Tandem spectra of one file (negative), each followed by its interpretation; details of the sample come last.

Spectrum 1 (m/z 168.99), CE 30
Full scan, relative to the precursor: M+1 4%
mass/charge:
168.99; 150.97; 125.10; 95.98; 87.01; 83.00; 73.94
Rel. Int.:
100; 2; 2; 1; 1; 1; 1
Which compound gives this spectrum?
Likely inorganic or metal-containing ion. A better scan would help confirm this. RT 3.9 min.

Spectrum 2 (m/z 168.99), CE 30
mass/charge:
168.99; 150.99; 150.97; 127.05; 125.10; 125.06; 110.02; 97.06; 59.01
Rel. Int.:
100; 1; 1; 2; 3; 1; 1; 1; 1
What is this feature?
Likely inorganic or metal-containing ion. A better scan would help confirm this. RT 4.0 min.

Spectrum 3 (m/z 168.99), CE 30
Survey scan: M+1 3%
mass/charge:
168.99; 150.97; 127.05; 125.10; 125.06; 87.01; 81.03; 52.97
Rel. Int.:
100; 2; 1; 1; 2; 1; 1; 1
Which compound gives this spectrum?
Likely inorganic or metal-containing ion. A better scan would help confirm this. RT 4.2 min.

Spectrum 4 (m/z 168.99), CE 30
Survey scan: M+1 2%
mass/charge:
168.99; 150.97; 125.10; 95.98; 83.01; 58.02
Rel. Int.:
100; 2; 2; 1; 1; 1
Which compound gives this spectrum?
Likely inorganic or metal-containing ion. A better scan would help confirm this. RT 4.4 min.

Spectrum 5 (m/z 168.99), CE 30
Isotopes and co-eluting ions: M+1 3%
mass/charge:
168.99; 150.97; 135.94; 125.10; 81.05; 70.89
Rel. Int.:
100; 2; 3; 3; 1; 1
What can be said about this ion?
Likely inorganic or metal-containing ion. A better scan would help confirm this. RT 4.5 min.

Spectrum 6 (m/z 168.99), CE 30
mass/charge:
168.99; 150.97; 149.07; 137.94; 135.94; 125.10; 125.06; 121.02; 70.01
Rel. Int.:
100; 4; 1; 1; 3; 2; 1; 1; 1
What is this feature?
Likely inorganic or metal-containing ion. A better scan would help confirm this. RT 4.8 min.

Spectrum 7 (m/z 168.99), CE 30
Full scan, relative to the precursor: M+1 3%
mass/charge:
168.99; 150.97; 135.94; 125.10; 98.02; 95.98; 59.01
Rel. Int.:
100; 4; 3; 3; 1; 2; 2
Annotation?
Likely inorganic or metal-containing ion. A better scan would help confirm this. RT 4.9 min.

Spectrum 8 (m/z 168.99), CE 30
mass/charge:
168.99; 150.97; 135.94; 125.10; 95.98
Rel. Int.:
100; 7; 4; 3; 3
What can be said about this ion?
Likely inorganic or metal-containing ion. RT 5.0 min.

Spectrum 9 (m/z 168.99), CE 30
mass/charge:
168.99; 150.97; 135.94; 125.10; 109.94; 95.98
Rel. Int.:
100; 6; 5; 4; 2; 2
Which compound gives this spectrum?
Likely inorganic or metal-containing ion. RT 5.2 min.

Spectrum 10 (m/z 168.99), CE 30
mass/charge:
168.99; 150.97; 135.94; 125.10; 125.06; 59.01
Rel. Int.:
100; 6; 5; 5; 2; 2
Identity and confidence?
Likely inorganic or metal-containing ion. A better scan would help confirm this. RT 5.4 min.

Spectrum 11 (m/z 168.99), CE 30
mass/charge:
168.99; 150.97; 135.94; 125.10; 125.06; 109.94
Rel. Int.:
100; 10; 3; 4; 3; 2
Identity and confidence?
Likely inorganic or metal-containing ion. RT 5.5 min.

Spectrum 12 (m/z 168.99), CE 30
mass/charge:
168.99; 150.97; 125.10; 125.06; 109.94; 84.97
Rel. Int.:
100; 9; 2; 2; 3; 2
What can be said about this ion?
Likely inorganic or metal-containing ion. RT 5.6 min.

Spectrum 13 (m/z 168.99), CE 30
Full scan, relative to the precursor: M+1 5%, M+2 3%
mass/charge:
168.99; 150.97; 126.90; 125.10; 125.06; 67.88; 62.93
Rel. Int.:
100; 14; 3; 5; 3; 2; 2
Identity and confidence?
Likely inorganic or metal-containing ion. RT 5.8 min.

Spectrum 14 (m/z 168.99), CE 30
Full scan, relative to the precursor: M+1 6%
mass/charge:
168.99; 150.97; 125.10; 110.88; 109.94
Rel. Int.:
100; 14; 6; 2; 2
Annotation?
Likely inorganic or metal-containing ion. RT 6.0 min.

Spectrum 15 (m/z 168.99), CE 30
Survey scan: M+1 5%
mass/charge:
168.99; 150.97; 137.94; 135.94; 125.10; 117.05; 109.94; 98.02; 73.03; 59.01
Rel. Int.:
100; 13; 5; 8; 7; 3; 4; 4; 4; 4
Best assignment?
Likely inorganic or metal-containing ion. RT 6.1 min.

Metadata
Sample origin: Homo sapiens
Instrument: Thermo Q Exactive Plus Orbitrap
Sample: strain: H441; method: HILIC amide, negative mode, 1,2-13C-glucose labelling; genotype: wild type; material: cell culture medium; time: start of labelling; treatment: vehicle (DMSO)
Data set: NRF2 supports non-small cell lung cancer growth independently of CBP/p300-enhanced glutathione synthesis: Using 1,2-13C-glucose to measure PPP Flux in A549 cells (Part 3 of 3)
Accession: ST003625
